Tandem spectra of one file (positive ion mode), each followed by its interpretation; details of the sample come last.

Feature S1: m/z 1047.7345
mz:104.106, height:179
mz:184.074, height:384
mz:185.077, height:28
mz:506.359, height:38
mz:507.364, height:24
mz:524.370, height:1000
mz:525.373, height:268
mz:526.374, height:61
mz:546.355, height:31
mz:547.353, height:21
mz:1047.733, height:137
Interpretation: Composition C52H109N2O14P2+; not identified further. Much of the strong signal is not assigned to this ion. Retention 258 s.

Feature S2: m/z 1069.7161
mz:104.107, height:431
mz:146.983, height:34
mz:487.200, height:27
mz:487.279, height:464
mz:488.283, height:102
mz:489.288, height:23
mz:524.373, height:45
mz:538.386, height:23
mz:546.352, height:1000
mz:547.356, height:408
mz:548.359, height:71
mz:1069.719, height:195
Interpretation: Composition C52H108N2NaO14P2+; not identified further. Much of the strong signal is not assigned to this ion. Retention 258 s.

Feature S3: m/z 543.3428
mz:86.095, height:23
mz:104.107, height:393, ann:C5H14NO+
mz:146.982, height:270
mz:176.993, height:29
mz:240.104, height:22
mz:341.305, height:233, ann:C21H41O3+
mz:342.309, height:24
mz:443.249, height:26
mz:487.280, height:1000, ann:C20H44N2O9P+ (C4H8 lost)
mz:488.282, height:131
mz:506.360, height:40
mz:543.338, height:21, ann:C24H52N2O9P+ (precursor)
Interpretation: Likely the lipid LPS 18:0 (C24H48NO9P, [M+NH4]+). Another ion of the same compound would help confirm this. Retention 260 s.

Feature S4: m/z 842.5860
mz:86.096, height:82, ann:C5H12N+
mz:104.107, height:420, ann:C5H14NO+
mz:105.108, height:25
mz:146.984, height:46, ann:C4H4O4P+
mz:184.076, height:34
mz:341.310, height:21
mz:342.311, height:30
mz:344.045, height:20
mz:487.279, height:861, ann:C25H44O7P+
mz:488.205, height:23
mz:488.282, height:178
mz:489.226, height:26
mz:489.289, height:49
mz:546.351, height:1000
mz:547.355, height:274
mz:548.364, height:56
Interpretation: Tentative composition C46H85NO10P+. This scan alone may not settle the call. Retention 263 s.

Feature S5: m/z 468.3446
mz:84.082, height:126
mz:85.103, height:56
mz:95.952, height:67
mz:97.104, height:56
mz:98.984, height:117, ann:H4O4P+
mz:99.090, height:55
mz:124.932, height:67
mz:133.091, height:84
mz:140.069, height:55, ann:C7H10NO2+
mz:142.028, height:58
mz:173.022, height:84
mz:177.114, height:56
mz:271.210, height:61
mz:294.315, height:1000, ann:C20H40N+ (C3H11O6P lost)
mz:295.319, height:399
mz:312.326, height:395, ann:C20H42NO+ (C3H9O5P lost)
mz:313.326, height:108
mz:327.329, height:70
mz:393.303, height:66
mz:448.315, height:64
mz:450.303, height:72
mz:466.327, height:66
Interpretation: Tentatively the lipid LPE O-18:0 (C23H50NO6P, [M+H]+). Retention 264 s.

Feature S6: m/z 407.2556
mz:85.908, height:76
mz:109.104, height:105
mz:113.000, height:1000, ann:CH6O4P+
mz:134.101, height:90
mz:145.072, height:68
mz:155.012, height:90
mz:168.924, height:79
mz:168.993, height:55
mz:169.026, height:570, ann:C4H10O5P+
mz:217.098, height:65, ann:C10H18O3P+ (C10H22O3 lost)
mz:219.862, height:83
mz:243.087, height:83
mz:264.264, height:57
mz:273.902, height:72
mz:292.053, height:65
mz:316.067, height:74
mz:319.236, height:68
mz:335.162, height:44, ann:C15H28O6P+ (C5H12 lost)
mz:373.200, height:72
Interpretation: Likely formula C20H39O6P ([M+H]+, ion C20H40O6P+). This scan alone may not settle the call. Retention 266 s.
Ranked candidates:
CCCCCCCCCCCCCCCC(=O)OCC1COP(=O)(OC)O1 as [M+H]+ (in silico) (11%)
CCCCCCCCCCCCCCCC(=O)OCC(O)COP(=O)(O)OC as [M+H-H2O]+ (6%)
something else (83%)

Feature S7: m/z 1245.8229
mz:165.091, height:1000, ann:C10H13O2+
mz:166.095, height:118
mz:179.107, height:27
mz:205.126, height:26
mz:341.123, height:42, ann:C16H21O8+
mz:342.125, height:21
mz:429.372, height:329, ann:C29H49O2+
mz:430.377, height:83
mz:605.402, height:22
Interpretation: Tentative composition C70H117O18+. Likely class: Prenol lipids. Retention 279 s.

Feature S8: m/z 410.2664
mz:85.101, height:88, ann:C6H13+
mz:95.089, height:109
mz:98.982, height:305
mz:109.089, height:103
mz:109.106, height:90
mz:119.076, height:80
mz:123.116, height:80, ann:C9H15+
mz:137.133, height:82, ann:C10H17+
mz:155.011, height:1000, ann:C3H8O5P+
mz:157.019, height:82
mz:169.027, height:88
mz:221.222, height:93
mz:239.234, height:53
mz:276.820, height:80
mz:331.198, height:88
mz:341.190, height:66
Interpretation: [M+NH4]+ of C19H37O6P; a weak lead is CPA(16:0/0:0), CCCCCCCCCCCCCCCC(=O)OCC1COP(=O)(O)O1 or something close to it. This scan alone may not settle the call. Retention 281 s.
Ranked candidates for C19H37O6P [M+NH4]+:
CPA(16:0/0:0), CCCCCCCCCCCCCCCC(=O)OCC1COP(=O)(O)O1 (64%)
something else (36%)

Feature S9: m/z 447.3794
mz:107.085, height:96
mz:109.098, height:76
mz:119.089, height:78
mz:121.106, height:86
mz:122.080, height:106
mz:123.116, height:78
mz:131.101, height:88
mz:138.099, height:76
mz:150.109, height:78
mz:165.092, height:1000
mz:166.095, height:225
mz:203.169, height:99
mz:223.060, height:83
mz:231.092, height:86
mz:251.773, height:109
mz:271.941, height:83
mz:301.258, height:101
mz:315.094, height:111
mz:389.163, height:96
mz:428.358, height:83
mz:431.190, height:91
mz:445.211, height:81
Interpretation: Tentative composition C29H51O3+. This scan alone may not settle the call. Retention 287 s.

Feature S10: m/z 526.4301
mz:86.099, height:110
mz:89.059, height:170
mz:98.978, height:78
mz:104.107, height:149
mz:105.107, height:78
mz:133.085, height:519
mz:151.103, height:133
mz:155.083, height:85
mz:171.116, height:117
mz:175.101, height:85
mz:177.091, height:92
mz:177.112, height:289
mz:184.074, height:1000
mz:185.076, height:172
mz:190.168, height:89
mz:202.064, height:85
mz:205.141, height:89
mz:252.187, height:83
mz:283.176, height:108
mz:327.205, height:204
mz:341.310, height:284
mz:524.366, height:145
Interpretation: By mass alone: 104.107 C5H14NO+, 89.059 C4H9O2+. Possible markers: 89.059 (polyethylene glycol unit). Retention 293 s.

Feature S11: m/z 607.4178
mz:85.024, height:51
mz:106.065, height:55
mz:113.023, height:43, ann:C5H5O3+
mz:118.976, height:43
mz:126.046, height:42
mz:128.049, height:53
mz:131.033, height:67
mz:137.076, height:51
mz:139.073, height:42
mz:141.016, height:48
mz:159.023, height:56
mz:159.114, height:46
mz:165.091, height:1000, ann:C10H13O2+
mz:166.095, height:170
mz:174.059, height:175
mz:264.865, height:47
mz:279.287, height:62
mz:371.333, height:56
mz:431.380, height:58
mz:432.374, height:51
mz:435.389, height:50
mz:605.444, height:56
Interpretation: Composition C35H59O8+; not identified further. This scan alone may not settle the call. Retention 307 s.

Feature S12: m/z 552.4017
mz:79.046, height:50
mz:85.024, height:62
mz:86.094, height:50
mz:104.104, height:143
mz:105.111, height:44
mz:109.098, height:47
mz:124.998, height:74
mz:125.133, height:53, ann:C9H17+
mz:133.065, height:58, ann:C9H9O+
mz:135.115, height:46
mz:158.101, height:46
mz:181.030, height:42
mz:184.073, height:1000, ann:C5H15NO4P+
mz:185.080, height:92, ann:C9H13O4+
mz:203.141, height:54
mz:323.193, height:85
mz:345.209, height:50
mz:369.343, height:58
mz:519.182, height:51
mz:519.318, height:53
mz:534.402, height:122
mz:552.395, height:112, ann:C28H59NO7P+ (precursor)
Interpretation: Tentatively the lipid LPC 20:0 or its isomer PC O-20:0 (C28H58NO7P, [M+H]+). Retention 309 s.

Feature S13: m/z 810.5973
mz:146.982, height:220
mz:156.091, height:73
mz:184.074, height:1000, ann:C5H15NO4P+
mz:185.071, height:147
mz:266.128, height:60
mz:269.148, height:65
mz:269.200, height:69
mz:346.790, height:73
mz:348.877, height:62
mz:351.150, height:58
mz:357.252, height:73
mz:426.950, height:60
mz:438.211, height:73
mz:445.305, height:55, ann:C24H46O5P+
mz:447.371, height:62
mz:468.812, height:56
mz:479.261, height:58
mz:516.345, height:62, ann:C27H51NO6P+
mz:585.979, height:55
mz:628.503, height:65, ann:C36H71NO5P+ (C10H14O3 lost)
mz:754.539, height:56, ann:C42H77NO8P+ (C4H8 lost)
mz:808.579, height:64
Interpretation: Likely formula C46H84NO8P ([M+H]+, ion C46H85NO8P+). Retention 311 s.

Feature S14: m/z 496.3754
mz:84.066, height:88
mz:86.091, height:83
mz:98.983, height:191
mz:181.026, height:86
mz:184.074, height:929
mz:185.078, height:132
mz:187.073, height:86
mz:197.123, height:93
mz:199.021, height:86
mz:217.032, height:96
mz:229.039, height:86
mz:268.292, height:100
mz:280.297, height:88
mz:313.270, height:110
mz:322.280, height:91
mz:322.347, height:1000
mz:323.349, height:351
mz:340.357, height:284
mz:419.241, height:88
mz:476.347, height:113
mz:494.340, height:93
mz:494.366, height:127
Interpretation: Composition C25H55NO6P+; not identified further. This scan alone may not settle the call. Retention 317 s.

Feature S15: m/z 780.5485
mz:81.070, height:28
mz:83.087, height:32
mz:86.095, height:43, ann:C5H12N+
mz:109.095, height:30
mz:123.118, height:32
mz:125.003, height:40
mz:146.982, height:327, ann:C2H5NaO4P+
mz:163.143, height:28
mz:184.074, height:1000
mz:185.077, height:88
mz:239.235, height:33
mz:373.213, height:99
mz:465.237, height:42, ann:C23H39NaO6P+
mz:466.250, height:30
mz:575.496, height:149
mz:576.522, height:60
mz:597.480, height:195
mz:598.489, height:34
mz:599.490, height:34
mz:721.478, height:103, ann:C39H71NaO8P+ (C3H9N lost)
mz:722.485, height:68
mz:780.545, height:116
Interpretation: Tentative composition C42H80NNaO8P+. Likely class: Glycerophospholipids. Retention 323 s.

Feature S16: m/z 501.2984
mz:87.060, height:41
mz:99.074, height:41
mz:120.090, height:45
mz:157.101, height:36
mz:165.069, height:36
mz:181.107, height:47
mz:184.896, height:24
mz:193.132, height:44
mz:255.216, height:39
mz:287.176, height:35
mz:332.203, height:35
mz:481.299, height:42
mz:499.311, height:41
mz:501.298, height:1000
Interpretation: Tentative composition C31H42NaO4+. Another ion of the same compound would help confirm this. Retention 330 s.

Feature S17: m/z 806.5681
mz:105.069, height:41, ann:C8H9+
mz:106.078, height:37
mz:121.024, height:37
mz:125.000, height:45, ann:C2H6O4P+
mz:146.982, height:188
mz:165.118, height:38
mz:184.073, height:1000, ann:C5H15NO4P+
mz:185.076, height:64
mz:186.079, height:45
mz:193.107, height:38
mz:216.178, height:40
mz:325.212, height:64, ann:C15H34O5P+
mz:519.232, height:38
mz:622.494, height:53
mz:623.502, height:107
mz:625.432, height:46
mz:627.520, height:43
mz:631.892, height:48
mz:745.483, height:72
mz:747.497, height:43, ann:C43H72O8P+ (C3H9N lost)
mz:749.506, height:41
mz:804.514, height:60
Interpretation: Likely the lipid PC 38:6 (C46H80NO8P, [M+H]+). Retention 340 s.

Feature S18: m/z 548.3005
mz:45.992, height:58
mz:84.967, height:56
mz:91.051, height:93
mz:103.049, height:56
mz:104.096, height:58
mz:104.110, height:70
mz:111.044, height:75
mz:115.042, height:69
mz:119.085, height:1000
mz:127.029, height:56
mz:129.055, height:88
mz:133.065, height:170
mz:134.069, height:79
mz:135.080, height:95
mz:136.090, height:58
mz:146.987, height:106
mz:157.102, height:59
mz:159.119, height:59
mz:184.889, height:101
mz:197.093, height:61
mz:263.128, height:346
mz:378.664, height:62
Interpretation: By mass alone: 157.102 C12H13+, 119.085 C9H11+, 103.049 C3H7N2O2+. Retention 344 s.

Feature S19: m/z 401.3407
mz:97.065, height:566, ann:C6H9O+
mz:107.088, height:100
mz:109.065, height:1000, ann:C7H9O+
mz:109.101, height:112, ann:C8H13+
mz:110.065, height:103
mz:123.080, height:250, ann:C8H11O+
mz:131.087, height:111
mz:135.117, height:156, ann:C10H15+
mz:147.115, height:131
mz:149.132, height:117, ann:C11H17+
mz:159.118, height:228
mz:161.132, height:126, ann:C12H17+
mz:179.179, height:97, ann:C13H23+
mz:185.135, height:231
mz:189.164, height:131, ann:C14H21+
mz:199.148, height:98, ann:C15H19+
mz:213.165, height:122
mz:229.159, height:130, ann:C16H21O+ (C11H24O lost)
mz:253.196, height:134
mz:299.237, height:130, ann:C21H31O+ (C6H14O lost)
mz:365.323, height:168
mz:383.328, height:156, ann:C27H43O+ (H2O lost)
Interpretation: Likely formula C27H44O2 ([M+H]+, ion C27H45O2+). Retention 345 s.
Ranked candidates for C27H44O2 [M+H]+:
CC(C)CC(O)CC(C)C1CCC2C3CCC4=CC(=O)CCC4(C)C3CCC12C (35%)
CC(C)CCCC(C)C1(O)CCC2C3CCC4=CC(=O)CCC4(C)C3CCC21C (7%)
3-oxocholest-4-en-26-ol, CC(CO)CCCC(C)C1CCC2C3CCC4=CC(=O)CCC4(C)C3CCC12C (5%)
something else (53%)

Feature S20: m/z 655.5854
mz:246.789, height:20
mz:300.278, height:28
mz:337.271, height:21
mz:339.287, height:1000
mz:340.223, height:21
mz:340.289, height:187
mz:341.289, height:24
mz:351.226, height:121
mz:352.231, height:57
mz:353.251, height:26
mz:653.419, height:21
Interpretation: Tentative composition C38H80NaO6+. Retention 355 s.

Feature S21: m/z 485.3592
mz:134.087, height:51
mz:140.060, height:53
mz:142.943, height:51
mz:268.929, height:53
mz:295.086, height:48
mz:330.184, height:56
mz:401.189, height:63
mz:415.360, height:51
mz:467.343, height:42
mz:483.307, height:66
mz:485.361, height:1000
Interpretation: Composition C29H50NaO4+; not identified further. Another ion of the same compound would help confirm this. Retention 363 s.

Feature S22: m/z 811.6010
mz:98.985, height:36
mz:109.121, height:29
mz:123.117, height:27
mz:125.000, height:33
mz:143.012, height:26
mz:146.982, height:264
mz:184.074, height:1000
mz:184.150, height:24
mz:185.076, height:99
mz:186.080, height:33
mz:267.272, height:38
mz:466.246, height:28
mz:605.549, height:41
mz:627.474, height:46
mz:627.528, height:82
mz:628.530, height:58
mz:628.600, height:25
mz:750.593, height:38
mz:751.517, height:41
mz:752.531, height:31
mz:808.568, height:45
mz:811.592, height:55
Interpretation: Tentatively the lipid PC 38:4 (C46H84NO8P, [M+H]+). What was isolated is the M+1 isotope of that ion. Retention 366 s.

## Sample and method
Organism or sample type: Mus musculus
Instrument: impact
Material: feces
Genotype: ApoE knockout
Study: ApoE-Knockout Mice Hypoxia Antibiotics
Tags: Fecal, Mouse, Hypoxia
